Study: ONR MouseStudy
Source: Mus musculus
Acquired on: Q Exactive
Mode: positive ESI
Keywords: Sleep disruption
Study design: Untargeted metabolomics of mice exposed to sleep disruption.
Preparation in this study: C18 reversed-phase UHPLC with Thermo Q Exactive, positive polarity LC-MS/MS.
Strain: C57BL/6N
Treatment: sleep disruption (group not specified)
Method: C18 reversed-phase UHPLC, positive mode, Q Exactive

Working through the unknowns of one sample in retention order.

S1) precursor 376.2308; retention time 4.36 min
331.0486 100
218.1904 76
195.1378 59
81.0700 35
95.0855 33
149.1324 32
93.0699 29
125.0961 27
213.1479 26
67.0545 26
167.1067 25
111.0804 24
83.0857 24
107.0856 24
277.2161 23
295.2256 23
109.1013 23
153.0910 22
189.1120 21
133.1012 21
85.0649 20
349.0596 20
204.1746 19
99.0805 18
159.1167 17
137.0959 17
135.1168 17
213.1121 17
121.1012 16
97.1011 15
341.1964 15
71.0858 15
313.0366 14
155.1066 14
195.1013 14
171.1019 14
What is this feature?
Low-mass fragments fit 171.1019 C9H15O3+, 159.1167 C12H15+, 149.1324 C11H17+, 135.1168 C10H15+, 133.1012 C10H13+, 121.1012 C9H13+, 109.1013 C8H13+, 107.0856 C8H11+, 99.0805 C6H11O+, 97.1011 C7H13+, 95.0855 C7H11+, 93.0699 C7H9+, 85.0649 C5H9O+, 83.0857 C6H11+, 81.0700 C6H9+, 71.0858 C5H11+, 67.0545 C5H7+. No formula scored well. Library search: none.

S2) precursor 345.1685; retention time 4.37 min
345.1678 100 C20H25O5+ precursor
189.1121 81 C9H17O4+
125.0961 72 C8H13O+
293.2105 69
299.1635 67 C19H23O3+ (CH2O2 lost)
97.1012 48 C7H13+
281.1530 38 C19H21O2+ (CH2O2 + H2O lost)
95.0855 33 C7H11+
81.0700 29 C6H9+
93.0699 27 C7H9+
107.0856 25 C8H11+
67.0546 25 C5H7+
291.1949 24
83.0856 23 C6H11+
253.1585 23 C18H21O+ (C2H4O4 lost)
139.1118 21 C9H15O+
327.1581 19 C20H23O4+ (H2O lost)
121.1011 18 C9H13+
185.1171 18 C10H17O3+
109.1012 18 C8H13+
171.1016 17 C9H15O3+
300.1671 17
313.1068 16
257.1537 16 C17H21O2+ (C3H4O3 lost)
55.0547 15 C4H7+
135.0804 15 C9H11O+
111.0804 15 C7H11O+
149.0963 14 C10H13O+
135.1167 14 C10H15+
99.0805 14 C6H11O+
79.0545 14 C6H7+
275.2001 14
239.1431 13 C17H19O+
69.0702 13 C5H9+
123.0804 13 C8H11O+
141.0909 13 C8H13O2+
What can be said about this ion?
Ion formula probably C20H25O5+. Estimated probability 0.89.

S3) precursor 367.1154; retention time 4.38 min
167.1067 100 C10H15O2+
335.0910 54
107.0855 35 C8H11+
336.0947 23
305.2097 20
333.2056 18
287.1998 17
95.0855 15 C7H11+
71.0858 15 C5H11+
109.1012 14 C8H13+
337.1052 14 C18H18NaO5+ (CH2O lost)
67.0546 13 C5H7+
149.0961 13 C10H13O+
289.0854 12 C19H13O3+ (H7NaO3 lost)
81.0700 12 C6H9+
168.1100 12
307.0955 11
121.1012 11 C9H13+
99.0804 11 C6H11O+
277.2156 11
93.0699 10 C7H9+
305.0802 9
269.1894 9
59.0608 8
261.0907 8 C18H13O2+
125.0960 7 C8H13O+
105.0699 7 C8H9+
151.1118 7 C10H15O+
351.2536 7
133.1010 7 C10H13+
317.0807 7
195.0992 7
163.1118 7 C11H15O+
317.2108 6
241.1948 6
147.1168 6 C11H15+
What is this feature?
Ion formula probably C19H20NaO6+. Estimated probability 0.59.
Structure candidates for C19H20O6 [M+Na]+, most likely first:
- 10% Cerasidin, COc1ccc(C=CC(=O)c2c(O)cc(OC)cc2OC)c(OC)c1
- 3% COc1cc(O)c(C(=O)C=Cc2cccc(OC)c2OC)c(OC)c1
- 87% other

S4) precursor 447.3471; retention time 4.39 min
227.1278 100 C12H19O4+
125.0962 60 C8H13O+
189.1120 59 C9H17O4+
133.0648 46 C9H9O+
413.2546 44
140.0682 39
245.1383 35
97.1012 34 C7H13+
243.1225 33
95.0854 29 C7H11+
81.0701 27 C6H9+
411.2380 26
109.1012 26 C8H13+
107.0855 25 C8H11+
93.0699 24 C7H9+
123.1169 23 C9H15+
119.0857 23 C9H11+
133.1011 22 C10H13+
83.0857 22 C6H11+
67.0546 21 C5H7+
121.1011 17 C9H13+
171.1023 16 C9H15O3+
137.0961 13 C9H13O+
79.0545 13 C6H7+
243.1585 13 C13H23O4+
135.0805 13 C9H11O+
111.0804 12 C7H11O+
187.1326 12 C10H19O3+
55.0548 12 C4H7+
173.1179 12 C9H17O3+
151.1118 11 C10H15O+
223.1331 11 C13H19O3+
123.0807 11 C8H11O+
69.0340 11 C4H5O+
147.1164 10 C11H15+
239.1279 10 C13H19O4+
Identity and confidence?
Ion formula probably C28H47O4+. This scan alone may not settle the call. Estimated probability 0.82.

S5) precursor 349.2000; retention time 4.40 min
349.1989 100 C18H30NaO5+ precursor
189.1120 37 C9H17O4+
125.0960 21 C8H13O+
97.1012 12 C7H13+
331.1886 11 C18H28NaO4+ (H2O lost)
285.1839 10 C17H26NaO2+ (CH2O2 + H2O lost)
333.1693 9
107.0855 9 C8H11+
303.1945 8 C17H28NaO3+ (CH2O2 lost)
257.1898 7 C18H25O+ (H5NaO4 lost)
171.1015 7 C9H15O3+
269.1892 7
83.0856 6 C6H11+
315.1949 6
190.1151 5
215.1430 5 C15H19O+
81.0700 5 C6H9+
109.1011 5 C8H13+
95.0855 5 C7H11+
143.1065 4 C8H15O2+
93.0699 4 C7H9+
217.1226 4
261.1479 4 C16H21O3+ (C2H9NaO2 lost)
135.0803 4 C9H11O+
313.2011 4 C17H29O5+ (CHNa lost)
121.1011 4 C9H13+
55.0547 3 C4H7+
153.0909 3 C9H13O2+
149.0959 3 C10H13O+
197.1324 3 C15H17+
133.1011 3 C10H13+
287.1998 3
67.0545 3 C5H7+
159.1165 3 C12H15+
147.1168 3 C11H15+
175.0964 3 C8H15O4+
What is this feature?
Ion formula probably C18H30NaO5+. Estimated probability 0.77.

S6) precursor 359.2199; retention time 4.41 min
359.2197 100 C20H32NaO4+ precursor
323.1971 25
341.2088 21 C20H30NaO3+ (H2O lost)
95.0854 13 C7H11+
273.2207 12 C19H29O+ (CH3NaO3 lost)
109.1011 12 C8H13+
81.0700 10 C6H9+
319.2265 9 C20H31O3+ (HNaO lost)
125.0960 8 C8H13O+
137.0961 8 C9H13O+
67.0546 8 C5H7+
107.0855 8 C8H11+
324.2010 7
149.0961 7 C10H13O+
121.1013 7 C9H13+
93.0699 7 C7H9+
277.2159 7 C18H29O2+ (C2H3NaO2 lost)
123.0804 7 C8H11O+
155.1067 7 C9H15O2+
133.1011 6 C10H13+
137.0596 6
151.1118 6 C10H15O+
119.0856 6 C9H11+
135.1167 6 C10H15+
83.0856 6 C6H11+
189.1119 5 C9H17O4+
55.0547 5 C4H7+
99.0804 5 C6H11O+
255.2104 5 C19H27+
97.1012 5 C7H13+
342.2112 5
79.0544 5 C6H7+
105.0699 5 C8H9+
123.1167 5 C9H15+
167.1066 5 C10H15O2+
153.0911 5 C9H13O2+
Annotation?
Likely formula C20H32O4 ([M+Na]+, ion C20H32NaO4+). This scan alone may not settle the call. Estimated probability 0.89.
Structure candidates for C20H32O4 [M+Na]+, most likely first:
- 15% Prostaglandin A1, CCCCCC(O)C=CC1C=CC(=O)C1CCCCCCC(=O)O
- 85% other

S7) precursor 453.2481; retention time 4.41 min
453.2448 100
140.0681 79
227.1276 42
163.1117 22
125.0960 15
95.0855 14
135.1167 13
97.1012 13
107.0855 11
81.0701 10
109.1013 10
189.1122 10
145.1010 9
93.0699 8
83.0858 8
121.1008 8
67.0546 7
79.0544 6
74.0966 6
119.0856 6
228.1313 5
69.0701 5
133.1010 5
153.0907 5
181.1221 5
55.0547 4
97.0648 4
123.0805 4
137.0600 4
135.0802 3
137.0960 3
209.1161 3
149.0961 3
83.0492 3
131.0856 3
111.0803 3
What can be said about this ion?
The ion at 227.1276 would be the monomer if this is a proton-bound dimer. Low-mass fragments fit 145.1010 C11H13+, 135.1167 C10H15+, 133.1010 C10H13+, 121.1008 C9H13+, 119.0856 C9H11+, 109.1013 C8H13+, 107.0855 C8H11+, 97.1012 C7H13+, 95.0855 C7H11+, 93.0699 C7H9+, 83.0858 C6H11+, 81.0701 C6H9+, 79.0544 C6H7+, 74.0966 C4H12N+, 69.0701 C5H9+, 67.0546 C5H7+, 55.0547 C4H7+. No formula scored well. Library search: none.

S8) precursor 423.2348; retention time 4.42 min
423.2368 100 C21H36NaO7+ precursor
95.0856 24 C7H11+
109.1012 23 C8H13+
125.0963 22 C8H13O+
349.1624 20 C17H26NaO6+ (C4H10O lost)
107.0857 15 C8H11+
189.1124 14 C9H17O4+
331.0465 14
74.0968 14
133.1014 14 C10H13+
81.0699 14 C6H9+
83.0858 14 C6H11+
227.1269 13 C12H19O4+
97.1014 12 C7H13+
93.0699 12 C7H9+
121.1018 11 C9H13+
67.0547 10 C5H7+
229.1435 10 C12H21O4+
149.0963 10 C10H13O+
387.2395 9 C20H35O7+ (CHNa lost)
59.0609 9
147.1175 8 C11H15+
71.0860 8 C5H11+
119.0857 8 C9H11+
135.0806 7 C9H11O+
151.1122 7 C10H15O+
97.0650 7 C6H9O+
91.0544 7 C7H7+
79.0544 7 C6H7+
95.0491 7 C6H7O+
99.0806 7 C6H11O+
245.1395 7 C12H21O5+
163.1119 6 C11H15O+
123.0806 6 C8H11O+
153.0914 6 C9H13O2+
155.1066 6 C9H15O2+
Which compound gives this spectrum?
Likely formula C21H36O7 ([M+Na]+, ion C21H36NaO7+). This scan alone may not settle the call. Estimated probability 0.73.
